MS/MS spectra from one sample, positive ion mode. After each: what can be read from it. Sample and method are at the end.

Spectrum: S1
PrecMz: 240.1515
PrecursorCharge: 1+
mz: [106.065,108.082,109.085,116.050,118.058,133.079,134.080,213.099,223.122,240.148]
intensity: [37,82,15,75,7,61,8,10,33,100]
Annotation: Small ions: 116.050 C8H6N+, 106.065 C7H8N+. Retention time: 135 s.

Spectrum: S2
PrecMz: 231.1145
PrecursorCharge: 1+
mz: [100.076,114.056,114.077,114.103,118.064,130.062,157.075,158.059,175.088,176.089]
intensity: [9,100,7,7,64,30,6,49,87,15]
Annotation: [M+H]+ of C13H14N2O2, probably N-[2-(1H-indol-3-yl)-2-oxoethyl]propanamide, CCC(=O)NCC(=O)c1c[nH]c2ccccc12. Class: Indoles and derivatives. A better scan would help confirm this. Confidence 0.71. Retention time: 137 s.
Assigned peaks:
  158.059 C10H8NO+ from *CC(=O)c1c[nH]c2ccccc12
  157.075 C10H9N2+ (loss of C3H6O2)
  118.064 C8H8N+ from *c1c[nH]c2ccccc12
  114.056 C5H8NO2+ from *C(=O)CNC(=O)CC
  100.076 C5H10NO+
Structure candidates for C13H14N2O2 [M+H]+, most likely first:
  N-[2-(1H-indol-3-yl)-2-oxoethyl]propanamide, CCC(=O)NCC(=O)c1c[nH]c2ccccc12: 71%
  not listed: 29%

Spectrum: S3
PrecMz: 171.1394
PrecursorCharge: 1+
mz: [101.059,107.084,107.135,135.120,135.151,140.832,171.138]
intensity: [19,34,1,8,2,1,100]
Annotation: Ion formula C10H19O2+; adduct and structure open. A better scan would help confirm this. Retention time: 138 s.

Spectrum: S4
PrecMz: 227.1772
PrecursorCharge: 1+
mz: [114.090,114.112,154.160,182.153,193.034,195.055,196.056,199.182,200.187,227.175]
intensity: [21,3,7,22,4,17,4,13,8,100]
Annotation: Ion formula probably C12H23N2O2+. A better scan would help confirm this. Retention time: 141 s.

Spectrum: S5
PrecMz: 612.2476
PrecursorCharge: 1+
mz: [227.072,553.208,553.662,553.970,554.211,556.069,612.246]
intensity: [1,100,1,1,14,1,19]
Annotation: Tentative formulas, best first: C25H42NO16+ (score 0.14, explains 82%); C32H38NO11+ (score 0.13, explains 82%). Retention time: 160 s.

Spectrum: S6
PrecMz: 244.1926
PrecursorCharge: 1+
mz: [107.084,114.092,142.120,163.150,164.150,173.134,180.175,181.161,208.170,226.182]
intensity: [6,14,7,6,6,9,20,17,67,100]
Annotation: Ion formula probably C13H26NO3+. A better scan would help confirm this. Retention time: 170 s.

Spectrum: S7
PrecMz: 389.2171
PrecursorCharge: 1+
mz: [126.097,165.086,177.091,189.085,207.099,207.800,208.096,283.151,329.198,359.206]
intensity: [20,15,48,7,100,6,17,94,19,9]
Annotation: Likely formula C15H28N6O6 ([M+H]+, ion C15H29N6O6+). Confidence 0.73. Retention time: 176 s.
Assigned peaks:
  283.151 C11H19N6O3+
  208.096 C11H14NO3+
  177.091 C11H13O2+
  165.086 C5H13N2O4+
Structure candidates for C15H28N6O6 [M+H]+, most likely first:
  COCN(COC)c1nc(N(COC)COC)nc(N2COC(C)OC2)n1: 9%
  COCN(CC=O)c1nc(N(COC)COC)nc(N(COC)COC)n1: 6%
  not listed: 85%

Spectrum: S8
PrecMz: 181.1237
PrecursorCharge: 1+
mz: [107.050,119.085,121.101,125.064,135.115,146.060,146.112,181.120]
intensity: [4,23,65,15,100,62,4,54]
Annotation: Neutral losses: C2H4O2 to 121.101. Small ions: 121.101 C9H13+. Retention time: 185 s.

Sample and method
Sample origin: Salinispora oceanensis
Instrument: 6520 Quadrupole Time-of-Flight LC/MS
Study design: Twenty-one Salinispora strains were grown in A1 medium in triplicate and extracted with ethyl acetate after 7 and 12 days of culture. The study profiles chemical diversity (chemotyping) across species and strains, with medium blanks as controls.
Sample: medium: A1 medium; time: day 7; extract: ethyl acetate; strain: CNY_673; setting: isolation site: Madeira Islands
Project: Salinispora chemotyping project
